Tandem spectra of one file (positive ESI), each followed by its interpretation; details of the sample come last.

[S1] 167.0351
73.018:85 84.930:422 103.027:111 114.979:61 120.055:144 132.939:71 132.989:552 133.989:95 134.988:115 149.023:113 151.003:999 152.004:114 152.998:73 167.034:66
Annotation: Precursor loses H2O to 149.023. RT 0.4 min.

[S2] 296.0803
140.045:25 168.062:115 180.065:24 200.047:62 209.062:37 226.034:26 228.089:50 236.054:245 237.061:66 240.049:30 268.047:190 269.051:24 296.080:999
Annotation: Precursor loses C2H4 to 268.047. Small ions: 140.045 C5H6N3O2+. RT 2.2 min.

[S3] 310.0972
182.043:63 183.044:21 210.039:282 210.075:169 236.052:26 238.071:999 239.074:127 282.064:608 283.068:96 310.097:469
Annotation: Precursor loses C2H4 to 282.064. RT 2.7 min.

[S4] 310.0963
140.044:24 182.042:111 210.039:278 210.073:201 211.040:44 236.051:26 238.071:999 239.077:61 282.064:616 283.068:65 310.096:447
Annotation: Tentative formulas, best first: C11H20NO7S+, score 0.26. Precursor loses C2H4 to 282.064. RT 2.7 min.

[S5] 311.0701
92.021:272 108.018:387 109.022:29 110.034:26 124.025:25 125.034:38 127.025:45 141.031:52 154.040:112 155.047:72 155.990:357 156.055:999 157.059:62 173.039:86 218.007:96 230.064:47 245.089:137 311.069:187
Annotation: Small ions: 156.055 C9H6N3+, 108.018 C4H2N3O+. RT 3.4 min.

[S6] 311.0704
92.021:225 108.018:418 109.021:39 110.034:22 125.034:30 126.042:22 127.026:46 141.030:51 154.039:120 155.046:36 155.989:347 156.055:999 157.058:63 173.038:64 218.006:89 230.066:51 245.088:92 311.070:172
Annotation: Small ions: 156.055 C9H6N3+, 108.018 C4H2N3O+. RT 3.4 min.

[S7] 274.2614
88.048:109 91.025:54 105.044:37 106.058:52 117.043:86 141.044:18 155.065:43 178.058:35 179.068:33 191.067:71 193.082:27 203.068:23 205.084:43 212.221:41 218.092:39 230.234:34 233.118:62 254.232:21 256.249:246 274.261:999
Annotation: Precursor loses H2O to 256.249. RT 4.2 min.

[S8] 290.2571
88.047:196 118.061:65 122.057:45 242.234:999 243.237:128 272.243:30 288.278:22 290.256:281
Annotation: No annotation. RT 4.3 min.

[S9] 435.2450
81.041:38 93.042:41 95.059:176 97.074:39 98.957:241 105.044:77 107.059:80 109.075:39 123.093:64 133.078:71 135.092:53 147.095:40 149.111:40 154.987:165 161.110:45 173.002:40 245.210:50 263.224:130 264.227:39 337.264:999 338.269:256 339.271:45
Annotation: Small ions: 135.092 C8H11N2+, 105.044 C6H5N2+. RT 5.0 min.

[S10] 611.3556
126.977:110 147.092:21 215.162:37 469.353:25 489.331:180[C31H46NaO3+] 490.343:56 491.337:22 507.343:999[C31H48NaO4+] 508.347:330 509.347:57 567.365:206[C33H52NaO6+] 568.368:72 593.340:27 611.354:302[C34H52NaO8+ precursor]
Annotation: C34H52NaO8+; most likely C34H52O8 as [M+Na]+. No structure assigned. Confidence 0.75. RT 5.1 min.

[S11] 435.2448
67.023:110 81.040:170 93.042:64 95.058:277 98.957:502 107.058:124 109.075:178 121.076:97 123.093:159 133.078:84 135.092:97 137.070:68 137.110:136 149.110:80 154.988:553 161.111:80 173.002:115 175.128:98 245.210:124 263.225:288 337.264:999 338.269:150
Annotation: Small ions: 135.092 C8H11N2+, 121.076 C7H9N2+. RT 5.1 min.

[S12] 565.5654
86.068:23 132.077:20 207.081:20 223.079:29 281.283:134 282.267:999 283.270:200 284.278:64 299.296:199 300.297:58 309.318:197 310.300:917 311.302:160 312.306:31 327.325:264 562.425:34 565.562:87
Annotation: Tentative formulas, best first: C36H73N2O2+, score 0.16. RT 7.3 min.

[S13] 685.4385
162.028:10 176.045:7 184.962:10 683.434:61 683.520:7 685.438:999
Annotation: Composition C42H63NaO4P+; not identified further. Another ion of the same compound would help confirm this. RT 8.5 min.

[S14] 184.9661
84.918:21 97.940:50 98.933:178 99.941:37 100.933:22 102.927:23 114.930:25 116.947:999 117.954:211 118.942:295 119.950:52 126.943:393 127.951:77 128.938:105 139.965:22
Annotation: Reads as inorganic or metal-containing ion. Confidence 0.80. RT 9.4 min.

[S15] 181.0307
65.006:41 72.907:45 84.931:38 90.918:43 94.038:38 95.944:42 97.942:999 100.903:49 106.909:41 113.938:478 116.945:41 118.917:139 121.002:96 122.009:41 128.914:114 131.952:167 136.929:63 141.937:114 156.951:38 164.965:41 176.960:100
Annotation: Reads as inorganic or metal-containing ion. Confidence 0.80. RT 9.8 min.

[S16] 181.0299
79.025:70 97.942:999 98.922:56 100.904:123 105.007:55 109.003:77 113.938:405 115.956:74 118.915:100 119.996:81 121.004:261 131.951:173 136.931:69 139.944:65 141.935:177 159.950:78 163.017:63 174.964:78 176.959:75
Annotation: Reads as inorganic or metal-containing ion. Confidence 0.80. RT 9.9 min.

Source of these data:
Mass spectrometer: impact HD
Study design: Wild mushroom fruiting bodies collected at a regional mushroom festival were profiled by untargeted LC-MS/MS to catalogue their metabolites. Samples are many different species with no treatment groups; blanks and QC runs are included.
This injection: run type: pooled QC
Data set: Mount Pisgah Mushrooms 2019 Samples
